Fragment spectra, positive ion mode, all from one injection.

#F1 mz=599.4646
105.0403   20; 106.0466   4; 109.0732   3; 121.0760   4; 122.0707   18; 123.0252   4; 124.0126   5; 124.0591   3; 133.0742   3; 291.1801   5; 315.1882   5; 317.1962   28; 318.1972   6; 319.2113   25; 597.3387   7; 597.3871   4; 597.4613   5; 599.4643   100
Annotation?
Small ions: 122.0707 C6H8N3+, 121.0760 C7H9N2+. No formula scored well. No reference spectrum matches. Eluted at 7.2 min.

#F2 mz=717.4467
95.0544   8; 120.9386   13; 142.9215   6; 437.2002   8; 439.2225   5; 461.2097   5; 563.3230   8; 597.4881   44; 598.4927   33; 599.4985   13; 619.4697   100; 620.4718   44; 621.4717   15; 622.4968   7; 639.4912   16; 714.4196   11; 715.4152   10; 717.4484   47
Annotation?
Probably PA 36:5, C39H67O8P, as [M+Na]+. Confidence 0.80. Eluted at 8.3 min.
Peak formulas, by exact mass: 597.4881 = C37H66NaO4+; 598.4927 = C37H67NaO4+•; 619.4697 = C39H64NaO4+ (H3PO4 lost); 717.4484 = C39H67NaO8P+ precursor

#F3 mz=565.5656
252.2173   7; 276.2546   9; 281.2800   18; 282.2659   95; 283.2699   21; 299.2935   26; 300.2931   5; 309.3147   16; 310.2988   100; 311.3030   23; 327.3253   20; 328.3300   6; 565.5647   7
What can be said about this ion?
Ranked ion formulas (unconfirmed): C36H73N2O2+ 0.12. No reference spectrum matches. Eluted at 7.4 min.

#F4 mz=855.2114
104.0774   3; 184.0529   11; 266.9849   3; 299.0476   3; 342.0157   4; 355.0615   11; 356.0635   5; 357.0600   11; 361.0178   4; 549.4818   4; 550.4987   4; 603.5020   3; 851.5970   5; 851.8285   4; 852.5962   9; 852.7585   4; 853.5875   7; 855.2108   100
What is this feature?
Ion formula probably C42H40NaO18+. Eluted at 7.7 min.

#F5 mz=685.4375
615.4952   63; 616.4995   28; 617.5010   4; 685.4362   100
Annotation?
Ion formula probably C42H63NaO4P+. Another ion of the same compound would help confirm this. Eluted at 8.7 min.

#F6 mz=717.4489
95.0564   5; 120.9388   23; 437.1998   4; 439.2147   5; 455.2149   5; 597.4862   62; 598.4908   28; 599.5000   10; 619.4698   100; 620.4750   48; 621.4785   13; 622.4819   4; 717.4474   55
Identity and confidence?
Probably PA 36:5, C39H67O8P, as [M+Na]+. Confidence 0.82. Eluted at 8.4 min.
Peak formulas, by exact mass: 455.2149 = C21H37NaO7P+; 597.4862 = C37H66NaO4+; 619.4698 = C39H64NaO4+ (H3PO4 lost); 717.4474 = C39H67NaO8P+ precursor

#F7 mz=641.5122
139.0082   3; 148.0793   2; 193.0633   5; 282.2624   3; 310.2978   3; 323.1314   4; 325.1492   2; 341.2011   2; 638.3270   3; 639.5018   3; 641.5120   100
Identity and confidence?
Ion formula probably C39H70NaO5+. A better scan would help confirm this. Eluted at 8.8 min.

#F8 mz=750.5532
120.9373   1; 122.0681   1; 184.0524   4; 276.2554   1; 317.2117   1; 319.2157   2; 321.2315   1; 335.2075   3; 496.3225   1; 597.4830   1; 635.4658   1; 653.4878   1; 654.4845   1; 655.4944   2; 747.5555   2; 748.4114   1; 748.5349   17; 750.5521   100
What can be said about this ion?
Ion formula probably C41H77NNaO9+. A better scan would help confirm this. Eluted at 7.1 min.

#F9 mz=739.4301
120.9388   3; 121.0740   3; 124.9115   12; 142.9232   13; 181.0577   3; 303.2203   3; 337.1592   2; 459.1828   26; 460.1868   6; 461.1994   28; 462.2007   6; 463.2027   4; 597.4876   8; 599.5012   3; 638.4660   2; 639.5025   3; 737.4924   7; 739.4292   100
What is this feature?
No formula scored well. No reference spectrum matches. Eluted at 8.4 min.

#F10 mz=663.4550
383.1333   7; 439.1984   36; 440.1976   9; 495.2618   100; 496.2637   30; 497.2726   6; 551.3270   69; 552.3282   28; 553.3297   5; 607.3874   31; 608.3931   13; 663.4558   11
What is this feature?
Ion formula probably C42H64O4P+. Another ion of the same compound would help confirm this. Eluted at 8.5 min.

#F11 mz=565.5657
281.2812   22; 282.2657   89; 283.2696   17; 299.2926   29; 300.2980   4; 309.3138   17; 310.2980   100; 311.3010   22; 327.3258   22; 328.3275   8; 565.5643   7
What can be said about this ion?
Ranked ion formulas (unconfirmed): C36H73N2O2+ 0.09. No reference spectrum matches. Eluted at 7.4 min.

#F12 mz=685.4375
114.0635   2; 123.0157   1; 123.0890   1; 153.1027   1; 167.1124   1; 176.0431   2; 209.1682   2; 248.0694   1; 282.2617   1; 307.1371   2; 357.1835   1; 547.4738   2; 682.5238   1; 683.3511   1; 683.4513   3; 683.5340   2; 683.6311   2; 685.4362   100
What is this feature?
Ion formula probably C42H63NaO4P+. Another ion of the same compound would help confirm this. Eluted at 8.4 min.

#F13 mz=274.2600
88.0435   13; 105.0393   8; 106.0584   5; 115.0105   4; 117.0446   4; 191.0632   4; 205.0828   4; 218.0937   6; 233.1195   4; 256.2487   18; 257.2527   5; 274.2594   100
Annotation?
Neutral losses: H2O to 256.2487. No formula scored well. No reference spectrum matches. Eluted at 7.6 min.

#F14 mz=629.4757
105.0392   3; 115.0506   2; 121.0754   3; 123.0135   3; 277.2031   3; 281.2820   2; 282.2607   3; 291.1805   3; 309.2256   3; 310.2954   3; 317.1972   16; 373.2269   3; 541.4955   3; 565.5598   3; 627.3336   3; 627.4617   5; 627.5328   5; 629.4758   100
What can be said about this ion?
Small ions: 121.0754 C7H9N2+. No formula scored well. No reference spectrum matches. Eluted at 7.6 min.

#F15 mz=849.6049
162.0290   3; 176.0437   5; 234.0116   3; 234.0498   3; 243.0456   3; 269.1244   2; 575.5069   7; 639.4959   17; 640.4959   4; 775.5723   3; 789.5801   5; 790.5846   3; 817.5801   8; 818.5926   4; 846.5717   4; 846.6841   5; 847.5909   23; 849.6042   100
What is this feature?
Neutral losses: CH4O to 817.5801, C2H4O2 to 789.5801. No formula scored well. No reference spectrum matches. Eluted at 8.2 min.

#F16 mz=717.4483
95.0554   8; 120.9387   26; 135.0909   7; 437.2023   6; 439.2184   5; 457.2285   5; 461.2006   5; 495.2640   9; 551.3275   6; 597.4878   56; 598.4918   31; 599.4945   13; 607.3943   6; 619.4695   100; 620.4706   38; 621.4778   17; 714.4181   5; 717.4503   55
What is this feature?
Probably PA 36:5, C39H67O8P, as [M+Na]+. Confidence 0.82. Eluted at 8.4 min.
Peak formulas, by exact mass: 597.4878 = C37H66NaO4+; 598.4918 = C37H67NaO4+•; 619.4695 = C39H64NaO4+ (H3PO4 lost); 717.4503 = C39H67NaO8P+ precursor

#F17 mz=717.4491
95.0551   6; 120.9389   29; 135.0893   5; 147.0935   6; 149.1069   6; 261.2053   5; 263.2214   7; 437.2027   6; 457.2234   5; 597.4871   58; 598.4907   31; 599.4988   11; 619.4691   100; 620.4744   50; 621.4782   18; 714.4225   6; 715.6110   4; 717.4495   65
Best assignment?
Probably PA 36:5, C39H67O8P, as [M+Na]+. A better scan would help confirm this. Confidence 0.77. Eluted at 8.4 min.
Peak formulas, by exact mass: 261.2053 = C14H29O4+; 263.2214 = C14H31O4+; 597.4871 = C37H66NaO4+; 598.4907 = C37H67NaO4+•; 619.4691 = C39H64NaO4+ (H3PO4 lost); 620.4744 = C39H65NaO4+•; 717.4495 = C39H67NaO8P+ precursor

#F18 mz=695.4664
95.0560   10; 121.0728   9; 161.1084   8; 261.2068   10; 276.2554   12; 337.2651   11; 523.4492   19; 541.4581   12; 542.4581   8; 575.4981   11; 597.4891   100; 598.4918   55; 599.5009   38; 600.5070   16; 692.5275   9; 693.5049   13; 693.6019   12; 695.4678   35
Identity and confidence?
Ion formula probably C39H68O8P+. Confidence 0.60. Eluted at 7.0 min.
Peak formulas, by exact mass: 261.2068 = C14H29O4+; 597.4891 = C39H65O4+ (H3PO4 lost); 599.5009 = C39H67O4+ (HO4P lost); 695.4678 = C39H68O8P+ precursor

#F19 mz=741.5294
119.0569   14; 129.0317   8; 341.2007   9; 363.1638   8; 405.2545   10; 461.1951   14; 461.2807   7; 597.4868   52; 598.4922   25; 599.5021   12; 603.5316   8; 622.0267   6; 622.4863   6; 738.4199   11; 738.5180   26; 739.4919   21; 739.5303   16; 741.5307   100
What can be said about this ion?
No formula scored well. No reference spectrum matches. Eluted at 7.6 min.

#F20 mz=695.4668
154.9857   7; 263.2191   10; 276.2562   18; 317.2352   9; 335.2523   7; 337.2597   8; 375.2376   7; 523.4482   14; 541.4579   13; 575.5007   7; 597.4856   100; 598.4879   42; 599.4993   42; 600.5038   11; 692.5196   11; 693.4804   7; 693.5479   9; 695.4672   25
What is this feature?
Probably PA 34:2, C37H69O8P, as [M+Na]+. A better scan would help confirm this. Confidence 0.81. Eluted at 7.0 min.
Peak formulas, by exact mass: 541.4579 = C34H62NaO3+; 575.5007 = C35H68NaO4+; 597.4856 = C37H66NaO4+ (H3PO4 lost); 599.4993 = C37H68NaO4+ (HO4P lost); 695.4672 = C37H69NaO8P+ precursor

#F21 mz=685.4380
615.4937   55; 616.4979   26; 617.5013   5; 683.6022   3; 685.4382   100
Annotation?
Ion formula probably C42H63NaO4P+. Another ion of the same compound would help confirm this. Eluted at 8.7 min.

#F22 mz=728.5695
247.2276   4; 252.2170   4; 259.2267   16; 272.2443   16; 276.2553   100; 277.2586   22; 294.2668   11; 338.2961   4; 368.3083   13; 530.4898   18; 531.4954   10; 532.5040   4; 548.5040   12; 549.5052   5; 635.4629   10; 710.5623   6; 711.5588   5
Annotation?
Ion formula probably C41H78NO9+. A better scan would help confirm this. Eluted at 7.1 min.

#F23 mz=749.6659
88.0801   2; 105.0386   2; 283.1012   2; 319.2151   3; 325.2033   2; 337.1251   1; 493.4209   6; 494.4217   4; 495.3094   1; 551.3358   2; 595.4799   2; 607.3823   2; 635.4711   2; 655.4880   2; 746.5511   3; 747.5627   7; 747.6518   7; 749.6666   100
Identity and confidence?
Ion formula probably C47H89O6+. Eluted at 7.8 min.

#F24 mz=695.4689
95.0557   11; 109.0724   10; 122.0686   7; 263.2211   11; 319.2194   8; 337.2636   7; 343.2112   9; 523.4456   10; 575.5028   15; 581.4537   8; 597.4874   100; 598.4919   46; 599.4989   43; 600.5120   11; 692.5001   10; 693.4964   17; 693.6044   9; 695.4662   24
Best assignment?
Tentatively the lipid PA 36:5 (C39H67O8P, [M+H]+). A better scan would help confirm this. Confidence 0.69. Eluted at 7.1 min.
Peak formulas, by exact mass: 263.2211 = C14H31O4+; 575.5028 = C37H67O4+; 597.4874 = C39H65O4+ (H3PO4 lost); 600.5120 = C39H68O4+•; 695.4662 = C39H68O8P+ precursor

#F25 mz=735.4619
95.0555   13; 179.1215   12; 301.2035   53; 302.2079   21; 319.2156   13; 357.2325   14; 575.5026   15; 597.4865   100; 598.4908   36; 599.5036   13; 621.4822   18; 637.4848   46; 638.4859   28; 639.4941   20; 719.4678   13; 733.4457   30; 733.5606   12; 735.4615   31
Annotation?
Neutral losses: H3PO4 to 637.4848. No formula scored well. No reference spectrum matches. Eluted at 7.5 min.

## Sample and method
Organism: Stereopsis humphreyi
Mass spectrometer: impact HD
Extract: methanol
Material: mushroom fruiting body tissue
Setting: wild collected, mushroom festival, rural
Dataset: Mount Pisgah Mushrooms 2019 Samples
Keywords: Mushrooms, Mount Pisgah
Repository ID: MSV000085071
